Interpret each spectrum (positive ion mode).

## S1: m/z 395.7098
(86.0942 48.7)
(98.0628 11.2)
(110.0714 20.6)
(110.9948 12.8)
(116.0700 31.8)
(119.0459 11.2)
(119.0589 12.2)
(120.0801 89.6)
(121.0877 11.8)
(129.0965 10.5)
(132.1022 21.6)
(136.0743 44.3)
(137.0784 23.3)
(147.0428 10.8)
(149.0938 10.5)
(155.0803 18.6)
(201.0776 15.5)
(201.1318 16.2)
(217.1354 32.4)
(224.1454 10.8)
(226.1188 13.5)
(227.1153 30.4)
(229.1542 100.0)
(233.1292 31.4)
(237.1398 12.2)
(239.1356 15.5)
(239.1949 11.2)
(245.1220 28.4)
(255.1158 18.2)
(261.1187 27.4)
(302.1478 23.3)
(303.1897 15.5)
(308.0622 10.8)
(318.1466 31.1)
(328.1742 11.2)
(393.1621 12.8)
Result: Fragments with one fitting formula: 116.0700 C5H10NO2+, 110.0714 C5H8N3+. Often a marker: 110.0714 (histidine immonium); isomers are possible. Retention 2.7 min.

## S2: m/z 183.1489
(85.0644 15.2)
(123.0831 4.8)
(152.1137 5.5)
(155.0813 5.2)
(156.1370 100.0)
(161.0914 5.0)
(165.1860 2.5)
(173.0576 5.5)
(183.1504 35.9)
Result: C10H19N2O+; most likely C10H18N2O as [M+H]+. No structure assigned. A better scan would help confirm this. (p = 0.91). Retention 2.8 min.

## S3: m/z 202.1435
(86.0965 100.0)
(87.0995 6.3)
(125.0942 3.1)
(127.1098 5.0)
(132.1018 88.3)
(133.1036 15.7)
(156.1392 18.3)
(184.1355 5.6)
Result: C10H20NO3+; most likely C10H19NO3 as [M+H]+. No structure assigned. A better scan would help confirm this. (p = 0.91). Retention 2.8 min.
Structure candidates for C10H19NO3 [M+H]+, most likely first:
  3-methyl-2-(2-methylpropanoylamino)pentanoic acid, CCC(C)C(NC(=O)C(C)C)C(=O)O, p=10%
  CC(=O)CCNC(CC(C)C)C(=O)O (in silico), p=9%
  C4:0 N-Acyl Leucine, CCCC(=O)NC(CC(C)C)C(=O)O, p=7%
  N-butyryl-isoleucine, CCCC(=O)NC(C(=O)O)C(C)CC, p=3%
  other, p=71%

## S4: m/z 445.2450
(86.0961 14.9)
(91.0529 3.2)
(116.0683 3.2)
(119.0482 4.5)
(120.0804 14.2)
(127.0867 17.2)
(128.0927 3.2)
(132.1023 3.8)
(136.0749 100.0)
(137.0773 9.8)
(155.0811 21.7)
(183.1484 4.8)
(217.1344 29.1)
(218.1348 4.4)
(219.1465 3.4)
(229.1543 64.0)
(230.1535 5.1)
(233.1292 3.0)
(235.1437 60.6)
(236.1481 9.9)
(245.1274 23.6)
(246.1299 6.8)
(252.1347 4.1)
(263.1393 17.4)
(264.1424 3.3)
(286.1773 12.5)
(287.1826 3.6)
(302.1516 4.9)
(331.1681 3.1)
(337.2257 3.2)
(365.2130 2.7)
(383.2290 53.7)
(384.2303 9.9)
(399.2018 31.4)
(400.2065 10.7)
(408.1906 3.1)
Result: Losses from the precursor: C2H6O to 399.2018. Fragments with one fitting formula: 155.0811 C7H11N2O2+, 136.0749 C8H10NO+, 127.0867 C6H11N2O+. Often a marker: 136.0749 (tyrosine immonium); isomers are possible. Retention 2.8 min.

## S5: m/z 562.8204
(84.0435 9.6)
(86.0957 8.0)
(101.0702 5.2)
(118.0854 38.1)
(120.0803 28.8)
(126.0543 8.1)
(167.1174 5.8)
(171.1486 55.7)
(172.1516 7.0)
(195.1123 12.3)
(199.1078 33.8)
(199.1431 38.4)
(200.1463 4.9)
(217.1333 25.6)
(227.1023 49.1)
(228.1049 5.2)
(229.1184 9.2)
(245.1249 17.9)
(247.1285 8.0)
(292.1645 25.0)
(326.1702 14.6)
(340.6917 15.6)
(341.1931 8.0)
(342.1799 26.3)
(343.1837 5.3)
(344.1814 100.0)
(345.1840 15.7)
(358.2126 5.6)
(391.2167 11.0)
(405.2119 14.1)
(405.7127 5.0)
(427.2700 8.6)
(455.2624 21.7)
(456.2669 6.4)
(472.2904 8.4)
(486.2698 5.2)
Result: Fragments with one fitting formula: 171.1486 C9H19N2O+, 126.0543 C6H8NO2+, 118.0854 C5H12NO2+. Retention 2.8 min.

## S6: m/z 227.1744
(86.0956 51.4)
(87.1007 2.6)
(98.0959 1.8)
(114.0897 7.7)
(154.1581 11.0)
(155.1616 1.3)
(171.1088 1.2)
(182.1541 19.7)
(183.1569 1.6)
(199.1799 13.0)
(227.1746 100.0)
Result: Tentatively Cyclo(L-leucyl-leucyl), CC(C)CC1NC(=O)C(CC(C)C)NC1=O or a related isomer (C12H22N2O2, [M+H]+). (p = 0.51). Retention 2.8 min.
Structure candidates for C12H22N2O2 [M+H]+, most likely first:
  Cyclo(L-leucyl-leucyl), CC(C)CC1NC(=O)C(CC(C)C)NC1=O, p=51%
  Cyclo-(Leu-Ile), CCC(C)C1N=C(O)C(CC(C)C)N=C1O, p=4%
  other, p=45%

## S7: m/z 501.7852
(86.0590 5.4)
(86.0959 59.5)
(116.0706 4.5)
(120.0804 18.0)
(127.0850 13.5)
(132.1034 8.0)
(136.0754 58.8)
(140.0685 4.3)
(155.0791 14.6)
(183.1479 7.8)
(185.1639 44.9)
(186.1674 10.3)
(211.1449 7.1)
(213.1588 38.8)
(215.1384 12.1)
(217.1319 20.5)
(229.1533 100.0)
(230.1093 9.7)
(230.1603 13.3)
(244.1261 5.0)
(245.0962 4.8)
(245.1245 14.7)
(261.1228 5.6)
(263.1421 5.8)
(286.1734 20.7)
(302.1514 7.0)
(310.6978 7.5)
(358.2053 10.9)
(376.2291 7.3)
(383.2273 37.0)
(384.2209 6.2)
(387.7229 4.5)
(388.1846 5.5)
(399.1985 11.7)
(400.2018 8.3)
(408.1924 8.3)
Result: Fragments with one fitting formula: 136.0754 C8H10NO+, 86.0959 C5H12N+. Often a marker: 136.0754 (tyrosine immonium), 86.0959 (leucine or isoleucine immonium); isomers are possible. Retention 2.8 min.

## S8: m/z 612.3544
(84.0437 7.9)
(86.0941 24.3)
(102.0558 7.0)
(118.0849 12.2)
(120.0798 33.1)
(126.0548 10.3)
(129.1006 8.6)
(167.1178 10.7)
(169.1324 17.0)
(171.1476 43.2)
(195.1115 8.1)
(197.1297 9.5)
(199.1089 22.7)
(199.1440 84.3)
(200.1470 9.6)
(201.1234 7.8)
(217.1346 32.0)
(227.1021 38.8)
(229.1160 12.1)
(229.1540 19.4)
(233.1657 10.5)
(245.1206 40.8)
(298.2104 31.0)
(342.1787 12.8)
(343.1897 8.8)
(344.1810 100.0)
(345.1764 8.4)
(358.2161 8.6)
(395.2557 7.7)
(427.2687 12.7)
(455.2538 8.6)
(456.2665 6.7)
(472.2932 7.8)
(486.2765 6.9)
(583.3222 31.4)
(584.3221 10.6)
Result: Losses from the precursor: C2H4 to 584.3221. Fragments with one fitting formula: 167.1178 C9H15N2O+, 126.0548 C6H8NO2+, 84.0437 C4H6NO+. Retention 2.9 min.

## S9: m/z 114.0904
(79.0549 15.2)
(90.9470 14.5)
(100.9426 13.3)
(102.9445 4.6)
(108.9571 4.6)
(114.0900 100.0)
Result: Reads as inorganic or metal-containing ion. A better scan would help confirm this. (p = 0.78). Retention 3.0 min.

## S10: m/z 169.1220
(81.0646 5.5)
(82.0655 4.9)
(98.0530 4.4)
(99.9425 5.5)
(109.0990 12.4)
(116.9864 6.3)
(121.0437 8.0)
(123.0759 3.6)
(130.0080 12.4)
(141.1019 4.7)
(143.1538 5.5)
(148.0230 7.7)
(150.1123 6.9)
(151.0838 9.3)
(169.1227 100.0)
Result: Composition C10H17O2+; not identified further. A better scan would help confirm this. Retention 3.1 min.

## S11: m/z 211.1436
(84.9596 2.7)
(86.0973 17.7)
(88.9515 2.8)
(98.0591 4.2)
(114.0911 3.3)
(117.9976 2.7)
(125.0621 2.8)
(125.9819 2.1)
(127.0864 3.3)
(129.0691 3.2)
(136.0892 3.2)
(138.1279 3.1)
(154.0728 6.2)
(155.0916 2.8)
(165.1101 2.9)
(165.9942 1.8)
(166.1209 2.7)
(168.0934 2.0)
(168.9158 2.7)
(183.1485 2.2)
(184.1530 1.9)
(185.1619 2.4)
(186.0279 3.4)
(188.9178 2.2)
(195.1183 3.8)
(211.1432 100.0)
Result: Ion formula probably C11H19N2O2+. Retention 3.2 min.

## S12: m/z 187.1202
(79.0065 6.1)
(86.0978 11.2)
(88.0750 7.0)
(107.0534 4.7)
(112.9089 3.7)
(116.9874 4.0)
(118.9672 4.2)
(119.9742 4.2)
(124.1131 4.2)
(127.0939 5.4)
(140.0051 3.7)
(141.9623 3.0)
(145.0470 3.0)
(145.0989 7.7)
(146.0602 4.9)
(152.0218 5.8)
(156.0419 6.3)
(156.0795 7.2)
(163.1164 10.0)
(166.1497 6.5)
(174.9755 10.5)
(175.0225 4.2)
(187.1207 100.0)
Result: Composition C10H16N2Na+; not identified further. This ion alone may not settle the call. Retention 3.3 min.

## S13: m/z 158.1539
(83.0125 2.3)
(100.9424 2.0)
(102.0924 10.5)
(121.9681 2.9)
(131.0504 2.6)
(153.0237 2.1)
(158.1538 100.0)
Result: Ion formula probably C9H20NO+. Retention 3.3 min.

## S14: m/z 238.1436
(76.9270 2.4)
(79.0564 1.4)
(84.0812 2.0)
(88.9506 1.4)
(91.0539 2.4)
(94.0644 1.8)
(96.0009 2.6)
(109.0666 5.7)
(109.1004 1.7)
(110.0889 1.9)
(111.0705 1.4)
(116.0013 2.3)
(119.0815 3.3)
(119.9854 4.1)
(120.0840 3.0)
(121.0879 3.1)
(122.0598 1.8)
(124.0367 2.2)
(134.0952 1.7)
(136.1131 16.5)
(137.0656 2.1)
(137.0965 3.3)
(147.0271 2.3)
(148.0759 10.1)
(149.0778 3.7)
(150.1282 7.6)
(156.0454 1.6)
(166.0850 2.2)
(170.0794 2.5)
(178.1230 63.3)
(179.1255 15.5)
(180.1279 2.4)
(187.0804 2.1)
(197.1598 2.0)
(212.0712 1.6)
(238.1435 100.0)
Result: C13H20NO3+; most likely C13H19NO3 as [M+H]+. No structure assigned. A better scan would help confirm this. (p = 0.79). Retention 3.4 min.

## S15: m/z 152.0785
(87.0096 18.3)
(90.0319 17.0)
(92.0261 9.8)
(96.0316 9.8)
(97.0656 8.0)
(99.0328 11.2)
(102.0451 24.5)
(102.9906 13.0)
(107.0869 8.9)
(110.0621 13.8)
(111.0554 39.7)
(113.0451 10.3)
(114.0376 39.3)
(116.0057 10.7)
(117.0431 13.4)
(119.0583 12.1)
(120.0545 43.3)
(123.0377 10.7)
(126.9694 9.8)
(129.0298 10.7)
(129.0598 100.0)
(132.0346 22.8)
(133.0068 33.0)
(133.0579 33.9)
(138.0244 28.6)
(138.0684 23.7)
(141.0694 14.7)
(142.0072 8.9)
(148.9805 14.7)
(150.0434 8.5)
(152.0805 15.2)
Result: Ion formula probably C9H11O2+. What was isolated is the M+1 isotope of that ion. Retention 3.5 min.

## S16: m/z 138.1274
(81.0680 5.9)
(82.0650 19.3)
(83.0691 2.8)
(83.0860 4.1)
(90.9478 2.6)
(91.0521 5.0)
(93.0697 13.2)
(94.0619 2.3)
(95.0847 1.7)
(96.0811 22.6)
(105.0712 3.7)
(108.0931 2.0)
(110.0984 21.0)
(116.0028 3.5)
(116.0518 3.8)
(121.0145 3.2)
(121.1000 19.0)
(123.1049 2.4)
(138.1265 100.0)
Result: C9H16N+; most likely C9H15N as [M+H]+. No structure assigned. A better scan would help confirm this. (p = 0.82). Retention 3.5 min.
Structure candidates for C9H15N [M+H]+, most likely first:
  Triallylamine, C=CCN(CC=C)CC=C, p=35%
  3,5,5-trimethyl-7-azabicyclo[4.1.0]hept-2-ene, CC1=CC2NC2C(C)(C)C1, p=8%
  other, p=57%

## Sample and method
Species named by the depositors: Homo sapiens
Instrument: maXis
Sample metadata: setting: aerobic; extract: SPE, 100% methanol elution; medium: reinforced clostridial medium; material: culture supernatant; method: C18 reverse phase, positive ESI, maXis Impact HD; strain: Staphylococcus warneri SK66
Data set: HMP cultures full set
Keywords: bacteria, cultures, gut
MassIVE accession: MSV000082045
